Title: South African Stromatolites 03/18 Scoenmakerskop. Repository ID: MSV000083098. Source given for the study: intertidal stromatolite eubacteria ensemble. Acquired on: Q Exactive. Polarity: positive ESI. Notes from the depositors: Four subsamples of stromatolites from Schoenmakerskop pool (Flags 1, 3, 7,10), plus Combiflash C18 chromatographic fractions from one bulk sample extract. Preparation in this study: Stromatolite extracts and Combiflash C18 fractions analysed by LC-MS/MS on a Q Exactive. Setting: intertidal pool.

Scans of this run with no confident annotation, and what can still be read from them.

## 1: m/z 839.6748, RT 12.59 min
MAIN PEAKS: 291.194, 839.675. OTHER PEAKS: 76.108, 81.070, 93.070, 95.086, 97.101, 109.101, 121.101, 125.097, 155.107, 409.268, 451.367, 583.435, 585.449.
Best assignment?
Best ion formula, uncertain: C51H92NaO7+.
Peaks: m/z 839.675 precursor | m/z 585.449 C35H62NaO5+ | m/z 583.435 C35H60NaO5+ | m/z 291.194 C16H28NaO3+ | m/z 155.107 C9H15O2+ | m/z 125.097 C8H13O+ | m/z 121.101 C9H13+ | m/z 109.101 C8H13+ | m/z 97.101 C7H13+ | m/z 95.086 C7H11+ | m/z 93.070 C7H9+ | m/z 81.070 C6H9+

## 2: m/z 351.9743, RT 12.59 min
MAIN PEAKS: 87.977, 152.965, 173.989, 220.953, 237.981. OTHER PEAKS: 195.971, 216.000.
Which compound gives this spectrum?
Likely inorganic or metal-containing ion. (p = 0.80)

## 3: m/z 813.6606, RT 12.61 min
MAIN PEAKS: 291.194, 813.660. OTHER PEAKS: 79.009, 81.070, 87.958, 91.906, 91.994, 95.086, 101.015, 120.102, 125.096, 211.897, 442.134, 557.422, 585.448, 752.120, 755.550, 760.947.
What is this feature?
Low-mass fragments fit 125.096 C8H13O+, 120.102 C5H14NO2+, 95.086 C7H11+, 81.070 C6H9+.

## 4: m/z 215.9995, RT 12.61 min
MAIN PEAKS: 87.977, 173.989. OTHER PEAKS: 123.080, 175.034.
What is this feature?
Precursor loses C2H2O to 173.989.

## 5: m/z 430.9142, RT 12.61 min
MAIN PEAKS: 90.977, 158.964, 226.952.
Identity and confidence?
Likely salt cluster ion: C6H6O12Na7+. (p = 0.84)

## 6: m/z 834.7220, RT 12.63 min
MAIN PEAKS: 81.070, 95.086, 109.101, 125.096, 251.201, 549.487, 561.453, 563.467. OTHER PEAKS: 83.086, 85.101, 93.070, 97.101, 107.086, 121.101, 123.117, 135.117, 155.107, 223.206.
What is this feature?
Best ion formula, uncertain: C51H96NO7+.
Peaks: m/z 563.467 C35H63O5+ | m/z 561.453 C35H61O5+ | m/z 549.487 C35H65O4+ | m/z 251.201 C16H27O2+ | m/z 223.206 C15H27O+ | m/z 155.107 C9H15O2+ | m/z 135.117 C10H15+ | m/z 125.096 C8H13O+ | m/z 123.117 C9H15+ | m/z 121.101 C9H13+ | m/z 109.101 C8H13+ | m/z 107.086 C8H11+ | m/z 97.101 C7H13+ | m/z 95.086 C7H11+ | m/z 93.070 C7H9+ | m/z 85.101 C6H13+ | m/z 83.086 C6H11+ | m/z 81.070 C6H9+

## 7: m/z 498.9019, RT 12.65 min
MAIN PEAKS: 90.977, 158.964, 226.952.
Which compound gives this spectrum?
Likely salt cluster ion: C7H3O10F6Na6+. (p = 0.96)

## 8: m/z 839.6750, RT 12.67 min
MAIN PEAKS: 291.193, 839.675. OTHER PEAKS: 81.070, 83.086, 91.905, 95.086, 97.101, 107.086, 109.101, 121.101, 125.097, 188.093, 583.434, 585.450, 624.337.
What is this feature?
Best ion formula, uncertain: C51H92NaO7+.
Peaks: m/z 839.675 precursor | m/z 585.450 C35H62NaO5+ | m/z 583.434 C35H60NaO5+ | m/z 291.193 C16H28NaO3+ | m/z 125.097 C8H13O+ | m/z 121.101 C9H13+ | m/z 109.101 C8H13+ | m/z 107.086 C8H11+ | m/z 97.101 C7H13+ | m/z 95.086 C7H11+ | m/z 83.086 C6H11+ | m/z 81.070 C6H9+

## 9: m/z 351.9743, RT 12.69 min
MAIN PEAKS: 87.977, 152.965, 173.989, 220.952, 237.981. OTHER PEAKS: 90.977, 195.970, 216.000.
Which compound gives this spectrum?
Likely inorganic or metal-containing ion. (p = 0.80)

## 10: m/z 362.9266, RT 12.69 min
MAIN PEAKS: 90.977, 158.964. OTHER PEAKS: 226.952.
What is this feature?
Likely inorganic or metal-containing ion. (p = 0.80)

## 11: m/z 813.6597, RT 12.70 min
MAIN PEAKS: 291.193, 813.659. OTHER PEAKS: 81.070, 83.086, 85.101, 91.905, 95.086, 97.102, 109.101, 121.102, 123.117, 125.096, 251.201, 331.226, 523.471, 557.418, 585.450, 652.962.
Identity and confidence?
Best ion formula, uncertain: C49H90NaO7+.
Peaks: m/z 813.659 precursor | m/z 585.450 C35H62NaO5+ | m/z 557.418 C33H58NaO5+ | m/z 331.226 C21H31O3+ | m/z 291.193 C16H28NaO3+ | m/z 251.201 C16H27O2+ | m/z 125.096 C8H13O+ | m/z 123.117 C9H15+ | m/z 121.102 C9H13+ | m/z 109.101 C8H13+ | m/z 97.102 C7H13+ | m/z 95.086 C7H11+ | m/z 85.101 C6H13+ | m/z 83.086 C6H11+ | m/z 81.070 C6H9+

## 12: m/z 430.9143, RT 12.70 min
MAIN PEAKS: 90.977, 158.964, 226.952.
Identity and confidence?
Likely salt cluster ion: C6H6O12Na7+. (p = 0.84)

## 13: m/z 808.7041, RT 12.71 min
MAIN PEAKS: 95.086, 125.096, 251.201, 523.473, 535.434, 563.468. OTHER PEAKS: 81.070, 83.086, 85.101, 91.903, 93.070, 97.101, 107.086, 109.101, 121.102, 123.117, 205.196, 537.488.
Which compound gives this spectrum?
Low-mass fragments fit 125.096 C8H13O+, 123.117 C9H15+, 121.102 C9H13+, 109.101 C8H13+, 107.086 C8H11+, 97.101 C7H13+, 95.086 C7H11+, 93.070 C7H9+, 85.101 C6H13+, 83.086 C6H11+, 81.070 C6H9+.

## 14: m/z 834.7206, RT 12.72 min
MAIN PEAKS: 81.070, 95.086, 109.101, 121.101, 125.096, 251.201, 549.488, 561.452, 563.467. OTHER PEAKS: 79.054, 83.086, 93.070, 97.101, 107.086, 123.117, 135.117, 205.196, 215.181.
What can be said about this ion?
Best ion formula, uncertain: C51H96NO7+.
Peaks: m/z 563.467 C35H63O5+ | m/z 561.452 C35H61O5+ | m/z 549.488 C35H65O4+ | m/z 251.201 C16H27O2+ | m/z 135.117 C10H15+ | m/z 125.096 C8H13O+ | m/z 123.117 C9H15+ | m/z 121.101 C9H13+ | m/z 109.101 C8H13+ | m/z 107.086 C8H11+ | m/z 97.101 C7H13+ | m/z 95.086 C7H11+ | m/z 93.070 C7H9+ | m/z 83.086 C6H11+ | m/z 81.070 C6H9+ | m/z 79.054 C6H7+

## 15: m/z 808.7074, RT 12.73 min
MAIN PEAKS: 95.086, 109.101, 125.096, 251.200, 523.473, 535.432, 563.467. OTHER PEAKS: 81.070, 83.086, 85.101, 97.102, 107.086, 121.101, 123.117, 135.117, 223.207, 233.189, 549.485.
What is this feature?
Low-mass fragments fit 135.117 C10H15+, 125.096 C8H13O+, 123.117 C9H15+, 121.101 C9H13+, 109.101 C8H13+, 107.086 C8H11+, 97.102 C7H13+, 95.086 C7H11+, 85.101 C6H13+, 83.086 C6H11+, 81.070 C6H9+.

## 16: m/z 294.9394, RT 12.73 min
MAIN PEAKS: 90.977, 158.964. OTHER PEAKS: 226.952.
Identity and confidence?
Likely inorganic or metal-containing ion. (p = 0.80)

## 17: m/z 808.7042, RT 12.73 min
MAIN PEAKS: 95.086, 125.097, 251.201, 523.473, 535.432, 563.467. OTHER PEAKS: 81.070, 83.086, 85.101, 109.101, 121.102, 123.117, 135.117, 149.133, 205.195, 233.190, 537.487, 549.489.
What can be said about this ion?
Low-mass fragments fit 149.133 C11H17+, 135.117 C10H15+, 125.097 C8H13O+, 123.117 C9H15+, 121.102 C9H13+, 109.101 C8H13+, 95.086 C7H11+, 85.101 C6H13+, 83.086 C6H11+, 81.070 C6H9+.

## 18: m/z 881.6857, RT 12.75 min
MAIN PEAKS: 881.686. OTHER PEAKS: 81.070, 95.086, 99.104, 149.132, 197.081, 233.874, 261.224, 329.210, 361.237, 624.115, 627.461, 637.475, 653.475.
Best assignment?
Best ion formula, uncertain: C53H94NaO8+.
Peaks: m/z 881.686 precursor | m/z 653.475 C39H66NaO6+ | m/z 361.237 C22H33O4+ | m/z 329.210 C19H30NaO3+ | m/z 197.081 C10H13O4+ | m/z 149.132 C11H17+ | m/z 95.086 C7H11+ | m/z 81.070 C6H9+

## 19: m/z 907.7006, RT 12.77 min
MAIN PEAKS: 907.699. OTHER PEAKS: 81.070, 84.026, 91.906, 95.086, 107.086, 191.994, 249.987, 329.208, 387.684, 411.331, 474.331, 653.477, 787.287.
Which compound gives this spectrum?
Low-mass fragments fit 107.086 C8H11+, 95.086 C7H11+, 81.070 C6H9+.

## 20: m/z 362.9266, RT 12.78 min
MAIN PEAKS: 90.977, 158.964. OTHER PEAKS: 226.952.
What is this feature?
Likely inorganic or metal-containing ion. (p = 0.80)

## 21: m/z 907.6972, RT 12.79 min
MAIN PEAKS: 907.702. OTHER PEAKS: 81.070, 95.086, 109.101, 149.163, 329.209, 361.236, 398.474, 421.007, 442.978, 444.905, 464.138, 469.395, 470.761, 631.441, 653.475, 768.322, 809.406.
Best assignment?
Low-mass fragments fit 109.101 C8H13+, 95.086 C7H11+, 81.070 C6H9+.

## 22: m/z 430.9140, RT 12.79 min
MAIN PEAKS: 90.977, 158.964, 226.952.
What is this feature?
Likely salt cluster ion: C6H6O12Na7+. (p = 0.84)

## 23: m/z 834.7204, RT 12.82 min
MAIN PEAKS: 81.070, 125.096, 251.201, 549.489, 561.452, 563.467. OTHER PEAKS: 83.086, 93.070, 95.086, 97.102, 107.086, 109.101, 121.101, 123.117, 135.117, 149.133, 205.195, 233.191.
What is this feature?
Best ion formula, uncertain: C51H96NO7+.
Peaks: m/z 563.467 C35H63O5+ | m/z 561.452 C35H61O5+ | m/z 549.489 C35H65O4+ | m/z 251.201 C16H27O2+ | m/z 233.191 C16H25O+ | m/z 205.195 C15H25+ | m/z 149.133 C11H17+ | m/z 135.117 C10H15+ | m/z 125.096 C8H13O+ | m/z 123.117 C9H15+ | m/z 121.101 C9H13+ | m/z 109.101 C8H13+ | m/z 107.086 C8H11+ | m/z 97.102 C7H13+ | m/z 95.086 C7H11+ | m/z 93.070 C7H9+ | m/z 83.086 C6H11+ | m/z 81.070 C6H9+

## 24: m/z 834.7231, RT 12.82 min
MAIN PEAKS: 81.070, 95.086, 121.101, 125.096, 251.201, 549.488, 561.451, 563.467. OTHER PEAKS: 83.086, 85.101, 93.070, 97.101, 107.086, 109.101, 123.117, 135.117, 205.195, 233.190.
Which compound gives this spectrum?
Best ion formula, uncertain: C51H96NO7+.
Peaks: m/z 563.467 C35H63O5+ | m/z 561.451 C35H61O5+ | m/z 549.488 C35H65O4+ | m/z 251.201 C16H27O2+ | m/z 233.190 C16H25O+ | m/z 205.195 C15H25+ | m/z 135.117 C10H15+ | m/z 125.096 C8H13O+ | m/z 123.117 C9H15+ | m/z 121.101 C9H13+ | m/z 109.101 C8H13+ | m/z 107.086 C8H11+ | m/z 97.101 C7H13+ | m/z 95.086 C7H11+ | m/z 93.070 C7H9+ | m/z 85.101 C6H13+ | m/z 83.086 C6H11+ | m/z 81.070 C6H9+

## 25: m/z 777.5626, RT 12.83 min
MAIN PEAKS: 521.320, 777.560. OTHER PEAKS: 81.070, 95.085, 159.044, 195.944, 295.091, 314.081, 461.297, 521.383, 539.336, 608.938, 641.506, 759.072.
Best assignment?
Low-mass fragments fit 95.085 C7H11+, 81.070 C6H9+.
